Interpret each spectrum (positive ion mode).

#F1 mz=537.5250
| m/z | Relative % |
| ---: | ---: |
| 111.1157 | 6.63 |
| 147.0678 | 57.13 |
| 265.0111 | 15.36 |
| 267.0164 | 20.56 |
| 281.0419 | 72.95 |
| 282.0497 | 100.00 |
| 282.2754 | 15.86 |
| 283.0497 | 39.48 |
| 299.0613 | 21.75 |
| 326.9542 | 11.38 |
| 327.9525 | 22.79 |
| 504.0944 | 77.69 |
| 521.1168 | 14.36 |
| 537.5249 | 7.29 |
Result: Ion formula probably C35H69O3+. This ion alone may not settle the call. Much of the strong signal is not assigned to this ion. Elutes at 719 s.

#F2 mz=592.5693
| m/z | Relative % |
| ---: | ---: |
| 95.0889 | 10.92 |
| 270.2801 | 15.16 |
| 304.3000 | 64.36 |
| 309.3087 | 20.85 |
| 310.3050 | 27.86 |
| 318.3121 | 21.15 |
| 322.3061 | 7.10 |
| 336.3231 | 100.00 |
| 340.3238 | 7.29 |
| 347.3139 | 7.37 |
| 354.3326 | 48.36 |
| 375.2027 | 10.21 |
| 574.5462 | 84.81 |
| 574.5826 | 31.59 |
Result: Composition C38H74NO3+; not identified further. A better scan would help confirm this. Elutes at 719 s.

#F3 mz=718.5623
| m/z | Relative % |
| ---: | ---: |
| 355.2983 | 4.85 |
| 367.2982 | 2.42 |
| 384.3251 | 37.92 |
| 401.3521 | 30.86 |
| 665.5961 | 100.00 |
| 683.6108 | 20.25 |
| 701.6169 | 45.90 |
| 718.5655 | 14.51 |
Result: Ion formula probably C41H77NNaO7+. This ion alone may not settle the call. Much of the strong signal is not assigned to this ion. Elutes at 719 s.

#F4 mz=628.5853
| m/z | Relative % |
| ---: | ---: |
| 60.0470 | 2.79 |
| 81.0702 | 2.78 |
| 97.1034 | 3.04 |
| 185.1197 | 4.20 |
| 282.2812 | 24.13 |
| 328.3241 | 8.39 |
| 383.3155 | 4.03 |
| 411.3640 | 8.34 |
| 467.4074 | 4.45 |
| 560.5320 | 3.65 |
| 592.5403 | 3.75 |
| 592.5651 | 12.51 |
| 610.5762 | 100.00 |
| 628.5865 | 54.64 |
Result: Tentatively the lipid Cer 38:0;O4 (C38H77NO5, [M+H]+). Elutes at 721 s.
Assigned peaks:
  282.2812 C18H36NO+
  328.3241 C20H42NO2+
  592.5651 C38H74NO3+
  610.5762 C38H76NO4+
  628.5865 C38H78NO5+ (precursor)

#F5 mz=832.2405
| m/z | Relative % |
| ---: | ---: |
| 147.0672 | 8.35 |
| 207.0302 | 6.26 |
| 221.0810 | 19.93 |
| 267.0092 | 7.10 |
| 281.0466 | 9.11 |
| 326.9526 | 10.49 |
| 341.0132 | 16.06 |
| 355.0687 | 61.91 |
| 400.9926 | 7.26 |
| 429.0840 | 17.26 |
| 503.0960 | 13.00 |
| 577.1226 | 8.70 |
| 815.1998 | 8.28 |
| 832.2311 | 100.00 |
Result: Reads as siloxane background ion. Elutes at 723 s.

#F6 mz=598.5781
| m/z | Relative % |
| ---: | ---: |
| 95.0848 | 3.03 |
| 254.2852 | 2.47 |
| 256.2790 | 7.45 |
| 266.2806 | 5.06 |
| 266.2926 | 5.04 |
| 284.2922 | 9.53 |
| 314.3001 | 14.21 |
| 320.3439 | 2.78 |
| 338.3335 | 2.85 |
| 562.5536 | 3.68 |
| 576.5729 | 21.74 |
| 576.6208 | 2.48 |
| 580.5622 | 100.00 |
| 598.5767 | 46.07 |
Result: Ion C37H76NO4+, likely [M+H]+ of C37H75NO4; structure open. Likely class: Sphingolipids. A better scan would help confirm this. Elutes at 726 s.
Assigned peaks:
  580.5622 C37H74NO3+
  598.5767 C37H76NO4+ (precursor)

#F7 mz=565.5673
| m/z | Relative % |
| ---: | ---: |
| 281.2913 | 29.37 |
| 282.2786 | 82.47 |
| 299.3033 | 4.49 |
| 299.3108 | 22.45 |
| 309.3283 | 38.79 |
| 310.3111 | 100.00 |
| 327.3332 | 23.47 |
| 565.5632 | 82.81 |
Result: [M+H]+ of C36H72N2O2; probably N-[2-(hexadecanoylamino)ethyl]octadecanamide, CCCCCCCCCCCCCCCCCC(=O)NCCNC(=O)CCCCCCCCCCCCCCC or a near isomer. Likely class: Fatty Acyls. Elutes at 728 s.
Chance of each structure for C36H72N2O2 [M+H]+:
  N-[2-(hexadecanoylamino)ethyl]octadecanamide, CCCCCCCCCCCCCCCCCC(=O)NCCNC(=O)CCCCCCCCCCCCCCC (0.73)
  other (0.27)
Assigned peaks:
  282.2786 C18H36NO+
  309.3283 C20H41N2+
  310.3111 C20H40NO+
  565.5632 C36H73N2O2+ (precursor)

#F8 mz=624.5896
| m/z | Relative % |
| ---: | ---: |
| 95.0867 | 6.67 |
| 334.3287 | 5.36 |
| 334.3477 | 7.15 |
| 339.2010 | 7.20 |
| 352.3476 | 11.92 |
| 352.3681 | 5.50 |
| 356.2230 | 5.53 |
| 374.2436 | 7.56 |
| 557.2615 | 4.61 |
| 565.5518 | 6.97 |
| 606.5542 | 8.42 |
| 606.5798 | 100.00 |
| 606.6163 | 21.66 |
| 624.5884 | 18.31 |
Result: Tentatively the lipid Cer 39:1;O3 (C39H77NO4, [M+H]+). A better scan would help confirm this. Elutes at 731 s.
Assigned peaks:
  95.0867 C7H11+
  334.3477 C23H44N+
  565.5518 C37H73O3+
  606.5798 C39H76NO3+
  624.5884 C39H78NO4+ (precursor)

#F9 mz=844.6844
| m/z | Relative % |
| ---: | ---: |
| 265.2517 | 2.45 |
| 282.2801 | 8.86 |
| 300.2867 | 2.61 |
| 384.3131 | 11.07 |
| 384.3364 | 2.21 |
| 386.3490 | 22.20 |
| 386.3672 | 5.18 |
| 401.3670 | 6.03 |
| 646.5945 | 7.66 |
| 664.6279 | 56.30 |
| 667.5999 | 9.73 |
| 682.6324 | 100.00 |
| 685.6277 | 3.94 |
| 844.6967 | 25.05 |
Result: Composition C48H94NO10+; not identified further. Likely class: Sphingolipids. Elutes at 732 s.
Assigned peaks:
  282.2801 C18H36NO+
  384.3131 C22H42NO4+
  386.3672 C23H48NO3+
  646.5945 C38H80NO6+
  664.6279 C42H82NO4+
  667.5999 C45H79O3+
  682.6324 C42H84NO5+
  844.6967 C48H94NO10+ (precursor)

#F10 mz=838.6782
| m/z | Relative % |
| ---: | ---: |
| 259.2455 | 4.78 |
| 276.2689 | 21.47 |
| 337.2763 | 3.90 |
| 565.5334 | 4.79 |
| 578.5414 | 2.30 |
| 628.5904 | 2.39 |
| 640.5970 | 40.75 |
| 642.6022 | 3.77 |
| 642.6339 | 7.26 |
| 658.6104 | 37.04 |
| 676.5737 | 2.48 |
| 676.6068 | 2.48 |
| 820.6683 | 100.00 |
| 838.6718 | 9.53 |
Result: Probably HexCer 43:3;O3, C49H91NO9, as [M+H]+. A better scan would help confirm this. Elutes at 733 s.
Assigned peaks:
  276.2689 C19H34N+
  658.6104 C43H80NO3+
  820.6683 C49H90NO8+
  838.6718 C49H92NO9+ (precursor)

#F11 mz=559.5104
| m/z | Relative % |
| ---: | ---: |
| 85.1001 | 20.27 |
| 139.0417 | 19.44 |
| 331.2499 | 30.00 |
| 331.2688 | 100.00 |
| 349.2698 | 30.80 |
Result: Ion formula probably C37H67O3+. Elutes at 734 s.

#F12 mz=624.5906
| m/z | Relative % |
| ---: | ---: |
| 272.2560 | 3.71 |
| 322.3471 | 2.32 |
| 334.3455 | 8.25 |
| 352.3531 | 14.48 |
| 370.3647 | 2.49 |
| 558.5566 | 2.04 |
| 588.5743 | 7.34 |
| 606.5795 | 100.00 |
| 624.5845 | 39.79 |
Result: Tentatively the lipid Cer 39:1;O3 (C39H77NO4, [M+H]+). Elutes at 736 s.
Assigned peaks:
  334.3455 C23H44N+
  588.5743 C39H74NO2+
  606.5795 C39H76NO3+

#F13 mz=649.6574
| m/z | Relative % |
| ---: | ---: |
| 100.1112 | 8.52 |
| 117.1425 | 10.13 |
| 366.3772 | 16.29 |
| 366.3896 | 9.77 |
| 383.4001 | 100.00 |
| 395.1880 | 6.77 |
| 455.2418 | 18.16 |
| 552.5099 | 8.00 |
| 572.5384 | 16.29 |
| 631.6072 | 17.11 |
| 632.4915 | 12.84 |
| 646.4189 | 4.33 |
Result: By mass alone: 100.1112 C6H14N+. Formula candidates: C42H85N2O2+, score 0.10. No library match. Elutes at 738 s.

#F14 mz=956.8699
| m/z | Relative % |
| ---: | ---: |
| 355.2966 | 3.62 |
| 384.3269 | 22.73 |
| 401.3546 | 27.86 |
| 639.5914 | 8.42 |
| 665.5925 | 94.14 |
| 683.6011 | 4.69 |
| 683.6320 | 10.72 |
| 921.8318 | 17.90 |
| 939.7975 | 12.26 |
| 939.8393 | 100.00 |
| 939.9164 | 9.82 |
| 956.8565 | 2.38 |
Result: Neutral losses: NH3 to 939.8393, H2O + NH3 to 921.8318. No confident formula. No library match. Elutes at 741 s.

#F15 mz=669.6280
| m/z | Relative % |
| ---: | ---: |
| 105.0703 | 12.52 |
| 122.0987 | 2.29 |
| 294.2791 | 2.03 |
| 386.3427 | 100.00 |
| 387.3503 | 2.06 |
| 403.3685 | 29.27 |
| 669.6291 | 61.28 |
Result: Tentatively CCCCCCCCCCCCCCCCCC(=O)NCc1cccc(CNC(=O)CCCCCCCCCCCCCCCCC)c1 or a related isomer (C44H80N2O2, [M+H]+). Elutes at 743 s.
Chance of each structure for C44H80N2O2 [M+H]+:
  CCCCCCCCCCCCCCCCCC(=O)NCc1cccc(CNC(=O)CCCCCCCCCCCCCCCCC)c1 (0.60)
  other (0.40)
Assigned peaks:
  105.0703 C8H9+
  386.3427 C26H44NO+
  403.3685 C26H47N2O+
  669.6291 C44H81N2O2+ (precursor)

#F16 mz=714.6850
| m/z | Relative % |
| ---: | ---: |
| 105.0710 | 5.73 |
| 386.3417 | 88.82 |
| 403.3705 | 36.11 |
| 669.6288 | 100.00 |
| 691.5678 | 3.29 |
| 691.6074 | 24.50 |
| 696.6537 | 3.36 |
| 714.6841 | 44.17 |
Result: Neutral losses: C2H7N to 669.6288. By mass alone: 105.0710 C8H9+. No confident formula. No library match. Elutes at 743 s.

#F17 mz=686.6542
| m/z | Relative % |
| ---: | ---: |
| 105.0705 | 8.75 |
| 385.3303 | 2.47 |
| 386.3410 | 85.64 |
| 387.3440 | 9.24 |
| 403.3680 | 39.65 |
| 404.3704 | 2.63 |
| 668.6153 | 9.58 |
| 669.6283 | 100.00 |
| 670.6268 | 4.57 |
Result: Ion C44H84N3O2+, likely [M+NH4]+ of C44H80N2O2; structure open. Elutes at 745 s.
Chance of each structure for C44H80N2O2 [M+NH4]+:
  CCCCCCCCCCCCCCCCCC(=O)NCc1cccc(CNC(=O)CCCCCCCCCCCCCCCCC)c1 (0.48)
  CCCCCCCCCCCCCCCCCC(=O)NCc1ccc(CNC(=O)CCCCCCCCCCCCCCCCC)cc1 (0.03)
  other (0.49)
Assigned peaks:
  105.0705 C8H9+
  386.3410 C26H44NO+
  403.3680 C26H47N2O+
  669.6283 C44H81N2O2+
  670.6268 C43H80N3O2+

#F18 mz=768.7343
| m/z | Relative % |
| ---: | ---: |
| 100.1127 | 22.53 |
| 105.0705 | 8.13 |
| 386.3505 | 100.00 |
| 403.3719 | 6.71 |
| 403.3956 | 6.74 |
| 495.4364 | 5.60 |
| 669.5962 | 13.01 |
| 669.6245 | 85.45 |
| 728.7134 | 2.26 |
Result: By mass alone: 105.0705 C8H9+, 100.1127 C6H14N+. No confident formula. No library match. Elutes at 746 s.

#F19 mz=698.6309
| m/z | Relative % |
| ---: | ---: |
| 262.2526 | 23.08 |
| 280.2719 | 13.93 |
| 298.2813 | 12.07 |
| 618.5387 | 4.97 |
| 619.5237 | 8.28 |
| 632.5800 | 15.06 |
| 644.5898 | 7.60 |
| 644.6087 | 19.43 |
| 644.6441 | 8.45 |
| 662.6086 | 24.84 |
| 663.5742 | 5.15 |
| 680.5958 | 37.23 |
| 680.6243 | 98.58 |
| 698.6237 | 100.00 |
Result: Ion formula probably C42H84NO6+. Elutes at 747 s.
Assigned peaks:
  262.2526 C18H32N+
  632.5800 C37H78NO6+
  644.5898 C38H78NO6+
  662.6086 C42H80NO4+
  680.6243 C42H82NO5+
  698.6237 C42H84NO6+ (precursor)

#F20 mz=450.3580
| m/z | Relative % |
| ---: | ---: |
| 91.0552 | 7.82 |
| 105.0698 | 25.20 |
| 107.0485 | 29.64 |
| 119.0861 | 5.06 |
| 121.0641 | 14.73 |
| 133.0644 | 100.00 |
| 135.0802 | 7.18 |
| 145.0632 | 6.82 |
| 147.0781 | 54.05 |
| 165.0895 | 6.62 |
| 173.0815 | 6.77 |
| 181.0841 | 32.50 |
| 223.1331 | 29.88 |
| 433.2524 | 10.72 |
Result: Ion formula probably C27H48NO4+. Elutes at 748 s.
Assigned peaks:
  91.0552 C7H7+
  105.0698 C8H9+
  107.0485 C7H7O+
  119.0861 C9H11+
  121.0641 C8H9O+
  133.0644 C9H9O+
  135.0802 C9H11O+
  173.0815 C8H13O4+
  223.1331 C13H19O3+

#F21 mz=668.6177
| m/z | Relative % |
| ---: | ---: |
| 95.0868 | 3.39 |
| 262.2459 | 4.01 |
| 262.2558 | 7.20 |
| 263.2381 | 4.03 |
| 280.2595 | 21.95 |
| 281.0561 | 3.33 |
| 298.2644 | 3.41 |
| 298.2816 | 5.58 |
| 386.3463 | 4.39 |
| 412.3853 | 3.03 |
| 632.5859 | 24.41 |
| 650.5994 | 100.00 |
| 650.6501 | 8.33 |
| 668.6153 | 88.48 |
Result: Composition C41H82NO5+; not identified further. A better scan would help confirm this. Elutes at 754 s.

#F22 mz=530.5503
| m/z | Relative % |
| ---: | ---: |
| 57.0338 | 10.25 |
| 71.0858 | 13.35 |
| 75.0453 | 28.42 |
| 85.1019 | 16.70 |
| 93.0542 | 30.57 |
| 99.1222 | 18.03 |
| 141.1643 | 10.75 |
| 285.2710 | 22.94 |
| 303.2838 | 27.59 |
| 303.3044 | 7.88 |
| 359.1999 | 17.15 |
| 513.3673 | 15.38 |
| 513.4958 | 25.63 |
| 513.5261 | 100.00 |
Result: Ion formula probably C33H72NO3+. Elutes at 755 s.
Assigned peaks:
  57.0338 C3H5O+
  71.0858 C5H11+
  75.0453 C3H7O2+
  85.1019 C6H13+
  93.0542 C3H9O3+
  141.1643 C10H21+
  513.5261 C33H69O3+

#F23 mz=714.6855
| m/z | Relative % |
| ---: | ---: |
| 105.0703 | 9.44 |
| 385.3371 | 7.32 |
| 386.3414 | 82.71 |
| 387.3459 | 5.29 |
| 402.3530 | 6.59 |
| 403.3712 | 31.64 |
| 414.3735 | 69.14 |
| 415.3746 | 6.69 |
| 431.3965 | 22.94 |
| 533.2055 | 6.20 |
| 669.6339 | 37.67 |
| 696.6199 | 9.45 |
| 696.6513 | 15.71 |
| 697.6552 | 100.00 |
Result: Ion C46H88N3O2+, likely [M+NH4]+ of C46H84N2O2; structure open. Elutes at 785 s.
Chance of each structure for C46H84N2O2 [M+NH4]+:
  CCCCCCCCCCCCCCCCCCCC(=O)NCc1cccc(CNC(=O)CCCCCCCCCCCCCCCCC)c1 (in silico) (0.16)
  other (0.84)
Assigned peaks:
  105.0703 C8H9+
  386.3414 C26H44NO+
  403.3712 C26H47N2O+
  414.3735 C28H48NO+
  669.6339 C44H81N2O2+

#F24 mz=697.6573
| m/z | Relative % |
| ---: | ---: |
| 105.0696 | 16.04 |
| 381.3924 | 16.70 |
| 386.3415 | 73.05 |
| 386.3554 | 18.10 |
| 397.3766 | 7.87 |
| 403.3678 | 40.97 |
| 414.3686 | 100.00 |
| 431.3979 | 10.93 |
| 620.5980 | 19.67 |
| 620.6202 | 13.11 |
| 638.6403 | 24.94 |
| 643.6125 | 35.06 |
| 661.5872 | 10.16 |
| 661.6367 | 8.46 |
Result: Ion C46H85N2O2+, likely [M+H]+ of C46H84N2O2; structure open. Elutes at 786 s.
Chance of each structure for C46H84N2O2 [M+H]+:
  CCCCCCCCCCCCCCCCCCCC(=O)NCc1cccc(CNC(=O)CCCCCCCCCCCCCCCCC)c1 (in silico) (0.16)
  other (0.84)
Assigned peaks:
  105.0696 C8H9+
  386.3415 C26H44NO+
  397.3766 C24H49N2O2+
  403.3678 C26H47N2O+
  431.3979 C28H51N2O+
  620.6202 C44H78N+
  643.6125 C42H79N2O2+
  661.6367 C46H81N2+

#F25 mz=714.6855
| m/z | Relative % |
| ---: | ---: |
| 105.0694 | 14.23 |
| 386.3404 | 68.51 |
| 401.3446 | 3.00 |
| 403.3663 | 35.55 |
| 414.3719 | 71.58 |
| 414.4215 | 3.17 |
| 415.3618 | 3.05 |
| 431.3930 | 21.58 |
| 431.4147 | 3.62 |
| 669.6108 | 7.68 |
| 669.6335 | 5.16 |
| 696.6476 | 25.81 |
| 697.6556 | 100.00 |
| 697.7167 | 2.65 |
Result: Ion C46H88N3O2+, likely [M+NH4]+ of C46H84N2O2; structure open. Elutes at 788 s.
Chance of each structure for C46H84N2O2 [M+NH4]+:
  CCCCCCCCCCCCCCCCCCCC(=O)NCc1cccc(CNC(=O)CCCCCCCCCCCCCCCCC)c1 (in silico) (0.16)
  other (0.84)
Assigned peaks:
  105.0694 C8H9+
  386.3404 C26H44NO+
  403.3663 C26H47N2O+
  414.3719 C28H48NO+
  431.3930 C29H51O2+
  669.6335 C44H81N2O2+
  697.6556 C46H85N2O2+

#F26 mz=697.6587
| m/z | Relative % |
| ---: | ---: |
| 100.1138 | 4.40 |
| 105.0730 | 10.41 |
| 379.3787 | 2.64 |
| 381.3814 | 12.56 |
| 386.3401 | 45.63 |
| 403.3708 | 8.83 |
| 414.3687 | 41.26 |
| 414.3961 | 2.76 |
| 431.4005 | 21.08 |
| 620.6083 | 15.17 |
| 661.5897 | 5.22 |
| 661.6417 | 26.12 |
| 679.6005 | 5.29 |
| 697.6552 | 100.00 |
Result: Ion C46H85N2O2+, likely [M+H]+ of C46H84N2O2; structure open. Elutes at 789 s.
Chance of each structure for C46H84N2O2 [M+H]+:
  CCCCCCCCCCCCCCCCCCCC(=O)NCc1cccc(CNC(=O)CCCCCCCCCCCCCCCCC)c1 (in silico) (0.16)
  other (0.84)
Assigned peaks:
  100.1138 C6H14N+
  381.3814 C24H49N2O+
  386.3401 C26H44NO+
  403.3708 C26H47N2O+
  431.4005 C28H51N2O+
  661.6417 C46H81N2+
  697.6552 C46H85N2O2+ (precursor)

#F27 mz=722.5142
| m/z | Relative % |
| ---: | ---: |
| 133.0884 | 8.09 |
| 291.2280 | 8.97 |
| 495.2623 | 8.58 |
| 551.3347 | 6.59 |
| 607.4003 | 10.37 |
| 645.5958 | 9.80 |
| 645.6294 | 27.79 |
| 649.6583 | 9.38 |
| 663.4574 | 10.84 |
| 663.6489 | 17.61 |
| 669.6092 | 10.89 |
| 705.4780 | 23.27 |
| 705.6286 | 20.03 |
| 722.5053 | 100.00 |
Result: No confident formula. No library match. Elutes at 821 s.

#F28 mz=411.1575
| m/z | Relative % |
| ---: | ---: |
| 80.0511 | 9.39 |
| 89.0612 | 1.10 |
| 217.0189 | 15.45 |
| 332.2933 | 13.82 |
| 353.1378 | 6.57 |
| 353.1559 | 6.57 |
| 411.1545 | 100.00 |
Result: By mass alone: 89.0612 C4H9O2+, 80.0511 C5H6N+. No confident formula. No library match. Elutes at 840 s.

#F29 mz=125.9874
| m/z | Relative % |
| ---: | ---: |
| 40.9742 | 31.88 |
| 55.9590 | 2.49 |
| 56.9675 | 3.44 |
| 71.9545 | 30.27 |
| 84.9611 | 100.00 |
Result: Reads as inorganic or metal-containing ion. A better scan would help confirm this. Elutes at 848 s.

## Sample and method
Source given for the study: unidentified soil organisms
Acquired on: TripleTOF 5600
Sample: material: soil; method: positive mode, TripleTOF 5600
Dataset: Nitrogen deposition soil samples
Keywords: untargeted soil metabolomics
